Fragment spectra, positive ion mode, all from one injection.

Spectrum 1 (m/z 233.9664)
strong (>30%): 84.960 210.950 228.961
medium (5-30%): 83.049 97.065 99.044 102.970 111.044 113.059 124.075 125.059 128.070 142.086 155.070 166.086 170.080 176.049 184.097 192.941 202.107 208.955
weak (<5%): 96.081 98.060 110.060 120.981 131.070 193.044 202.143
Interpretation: Reads as inorganic or metal-containing ion. RT = 86 s

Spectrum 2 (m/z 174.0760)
strong (>30%): 100.039 [C4H6NO2+ (C3H6O2 lost)] 132.065 [C5H10NO3+ (C2H2O lost)] 142.050 [C6H8NO3+ (CH4O lost)] 151.018
medium (5-30%): 96.044 [C5H6NO+ (C2H6O3 lost)] 99.003 114.055 [C5H8NO2+ (C2H4O2 lost)] 122.019 123.023 128.071 [C6H10NO2+ (CH2O2 lost)] 133.007 150.014 156.066 [C7H10NO3+ (H2O lost)] 174.077 [C7H12NO4+ (precursor)]
weak (<5%): 82.029 83.013 86.060 88.076 97.008 118.050 [C4H8NO3+ (C3H4O lost)] 132.004
Interpretation: Likely formula C7H11NO4 ([M+H]+, ion C7H12NO4+). RT = 88 s

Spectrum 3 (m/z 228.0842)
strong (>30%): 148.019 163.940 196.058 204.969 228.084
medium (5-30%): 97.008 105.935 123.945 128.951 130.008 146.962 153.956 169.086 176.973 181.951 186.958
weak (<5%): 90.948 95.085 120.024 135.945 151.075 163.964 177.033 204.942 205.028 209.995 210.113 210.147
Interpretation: Tentative composition C8H15NNaO5+. This scan alone may not settle the call. Some main peaks are unassigned, so the spectrum may be mixed. RT = 89 s

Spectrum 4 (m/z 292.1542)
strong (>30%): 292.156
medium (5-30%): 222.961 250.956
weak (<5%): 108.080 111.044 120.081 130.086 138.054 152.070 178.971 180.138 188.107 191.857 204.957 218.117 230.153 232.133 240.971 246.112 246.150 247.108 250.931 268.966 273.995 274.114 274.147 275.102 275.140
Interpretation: Likely formula C16H21NO4 ([M+H]+, ion C16H22NO4+). RT = 112 s

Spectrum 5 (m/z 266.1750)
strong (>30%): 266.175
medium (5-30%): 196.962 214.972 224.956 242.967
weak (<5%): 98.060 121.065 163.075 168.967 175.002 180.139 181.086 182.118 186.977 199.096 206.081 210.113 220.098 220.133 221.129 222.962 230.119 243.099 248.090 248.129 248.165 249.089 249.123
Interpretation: Ion formula C15H24NO3+; adduct and structure open. This scan alone may not settle the call. RT = 107 s

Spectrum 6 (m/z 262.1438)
strong (>30%): 262.144 [C15H20NO3+ (precursor)]
weak (<5%): 83.049 [C5H7O+] 84.960 85.029 [C4H5O2+] 114.877 126.055 [C6H8NO2+] 129.999 131.025 134.060 [C8H8NO+] 192.104 200.144 [C14H18N+ (CH2O3 lost)] 202.087 [C12H12NO2+ (C3H8O lost)] 216.102 [C13H14NO2+ (C2H6O lost)] 216.139 [C14H18NO+ (CH2O2 lost)] 218.118 [C13H16NO2+ (C2H4O lost)] 238.946 244.133 [C15H18NO2+ (H2O lost)] 256.956
Interpretation: Tentative composition C15H20NO3+. RT = 97 s

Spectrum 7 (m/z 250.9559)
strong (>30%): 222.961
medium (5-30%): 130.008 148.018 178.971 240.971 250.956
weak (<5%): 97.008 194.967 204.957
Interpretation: Reads as inorganic or metal-containing ion. This scan alone may not settle the call. RT = 79 s

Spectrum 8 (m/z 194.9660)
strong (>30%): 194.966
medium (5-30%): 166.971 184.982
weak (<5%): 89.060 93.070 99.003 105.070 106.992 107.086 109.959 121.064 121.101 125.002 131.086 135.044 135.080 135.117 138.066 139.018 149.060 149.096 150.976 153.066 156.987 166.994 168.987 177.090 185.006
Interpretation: Probably not a sample metabolite as such: calcium adduct ion, CaC6H5NO2S+. RT = 72 s

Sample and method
Source given for the study: environmental samples
Instrument: Q Exactive
Preparation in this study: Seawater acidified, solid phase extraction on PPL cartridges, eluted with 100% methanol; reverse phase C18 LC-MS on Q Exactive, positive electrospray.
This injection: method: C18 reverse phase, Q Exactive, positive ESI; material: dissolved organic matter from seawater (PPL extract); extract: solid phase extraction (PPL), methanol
Data set: Lab ETNP 2017 and 2018
Repository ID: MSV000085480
